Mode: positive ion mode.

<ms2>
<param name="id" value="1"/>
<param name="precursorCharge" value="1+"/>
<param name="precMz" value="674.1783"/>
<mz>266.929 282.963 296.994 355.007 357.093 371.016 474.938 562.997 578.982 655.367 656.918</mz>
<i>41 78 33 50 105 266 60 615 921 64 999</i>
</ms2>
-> Reads as siloxane background ion. This scan alone may not settle the call. Retention 896 s.

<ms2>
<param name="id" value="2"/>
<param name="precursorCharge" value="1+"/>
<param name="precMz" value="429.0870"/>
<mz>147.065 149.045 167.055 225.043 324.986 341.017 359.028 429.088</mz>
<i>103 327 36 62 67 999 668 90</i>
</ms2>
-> Reads as siloxane background ion. Retention 1049 s.

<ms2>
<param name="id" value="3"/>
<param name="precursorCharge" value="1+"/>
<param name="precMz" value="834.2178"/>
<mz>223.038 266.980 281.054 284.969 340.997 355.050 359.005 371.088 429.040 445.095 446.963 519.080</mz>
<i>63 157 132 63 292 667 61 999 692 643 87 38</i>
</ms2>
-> Reads as siloxane background ion. This scan alone may not settle the call. Retention 1165 s.

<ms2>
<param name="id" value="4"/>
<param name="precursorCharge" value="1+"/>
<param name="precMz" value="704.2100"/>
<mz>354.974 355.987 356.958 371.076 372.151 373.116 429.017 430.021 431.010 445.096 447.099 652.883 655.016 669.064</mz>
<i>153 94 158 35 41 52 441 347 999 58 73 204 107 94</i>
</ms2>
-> Reads as siloxane background ion. This scan alone may not settle the call. Retention 891 s.

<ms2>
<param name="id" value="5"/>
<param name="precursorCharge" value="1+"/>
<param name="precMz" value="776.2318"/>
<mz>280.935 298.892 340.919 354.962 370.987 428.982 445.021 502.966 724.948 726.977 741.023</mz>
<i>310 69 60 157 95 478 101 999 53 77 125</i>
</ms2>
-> Reads as siloxane background ion. This scan alone may not settle the call. Retention 1009 s.

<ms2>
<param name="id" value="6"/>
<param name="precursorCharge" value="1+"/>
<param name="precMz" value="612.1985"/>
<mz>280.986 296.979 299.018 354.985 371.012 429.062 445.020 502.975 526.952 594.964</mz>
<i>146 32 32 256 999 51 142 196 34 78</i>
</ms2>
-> Reads as siloxane background ion. This scan alone may not settle the call. Retention 921 s.

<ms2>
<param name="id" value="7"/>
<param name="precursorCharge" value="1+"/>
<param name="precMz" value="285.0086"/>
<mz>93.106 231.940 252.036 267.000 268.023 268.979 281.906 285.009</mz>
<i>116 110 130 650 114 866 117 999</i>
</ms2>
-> Reads as siloxane background ion. Retention 947 s.

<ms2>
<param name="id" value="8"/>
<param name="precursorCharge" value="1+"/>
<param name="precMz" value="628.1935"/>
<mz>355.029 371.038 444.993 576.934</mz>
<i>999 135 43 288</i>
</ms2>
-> Reads as siloxane background ion. This scan alone may not settle the call. Retention 767 s.

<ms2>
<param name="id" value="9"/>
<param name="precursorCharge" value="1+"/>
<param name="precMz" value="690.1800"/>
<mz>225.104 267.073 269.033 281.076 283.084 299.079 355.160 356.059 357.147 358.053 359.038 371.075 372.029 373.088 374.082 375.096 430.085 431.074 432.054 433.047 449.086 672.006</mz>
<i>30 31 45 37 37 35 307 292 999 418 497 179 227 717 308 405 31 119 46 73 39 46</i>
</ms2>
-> Tentative formulas, best first: C35H32NO14+ 0.13. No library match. Retention 953 s.

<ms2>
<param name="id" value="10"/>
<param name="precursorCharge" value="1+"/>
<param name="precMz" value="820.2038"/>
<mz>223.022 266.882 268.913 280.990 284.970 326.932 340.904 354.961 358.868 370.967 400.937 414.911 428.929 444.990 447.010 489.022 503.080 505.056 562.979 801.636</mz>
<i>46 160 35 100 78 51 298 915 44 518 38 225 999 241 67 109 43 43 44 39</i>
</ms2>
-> Reads as siloxane background ion. This scan alone may not settle the call. Retention 1131 s.

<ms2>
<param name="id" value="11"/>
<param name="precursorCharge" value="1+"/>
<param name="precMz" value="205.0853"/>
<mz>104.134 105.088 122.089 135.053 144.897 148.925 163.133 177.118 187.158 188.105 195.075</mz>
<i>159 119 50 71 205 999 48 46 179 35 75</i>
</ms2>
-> Best ion formula, uncertain: C12H13O3+. This scan alone may not settle the call. Some main peaks are unassigned, so the spectrum may be mixed. Retention 1128 s.

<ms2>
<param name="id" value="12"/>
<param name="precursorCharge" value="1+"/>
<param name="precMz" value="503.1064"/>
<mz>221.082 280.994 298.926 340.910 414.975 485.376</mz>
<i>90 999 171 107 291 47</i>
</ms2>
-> Reads as siloxane background ion. This scan alone may not settle the call. Retention 1024 s.

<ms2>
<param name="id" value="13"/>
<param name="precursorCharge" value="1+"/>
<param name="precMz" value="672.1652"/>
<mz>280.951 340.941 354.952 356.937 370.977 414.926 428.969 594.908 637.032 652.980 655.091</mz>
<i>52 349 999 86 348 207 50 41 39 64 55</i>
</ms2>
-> Reads as siloxane background ion. This scan alone may not settle the call. Retention 923 s.

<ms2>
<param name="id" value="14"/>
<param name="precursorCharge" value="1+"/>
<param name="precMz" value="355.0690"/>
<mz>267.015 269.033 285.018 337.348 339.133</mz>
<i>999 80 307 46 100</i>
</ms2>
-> Reads as siloxane background ion. This scan alone may not settle the call. Retention 1024 s.

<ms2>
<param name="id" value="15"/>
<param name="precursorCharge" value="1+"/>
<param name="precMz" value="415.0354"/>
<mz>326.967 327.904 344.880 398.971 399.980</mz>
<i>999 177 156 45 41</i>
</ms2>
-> Reads as inorganic or metal-containing ion. This scan alone may not settle the call. Retention 828 s.

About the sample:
Mass spectrometer: LTQ Velos ETD
Method: LC-MS/MS lipidomics, positive mode
Run type: blank
Study: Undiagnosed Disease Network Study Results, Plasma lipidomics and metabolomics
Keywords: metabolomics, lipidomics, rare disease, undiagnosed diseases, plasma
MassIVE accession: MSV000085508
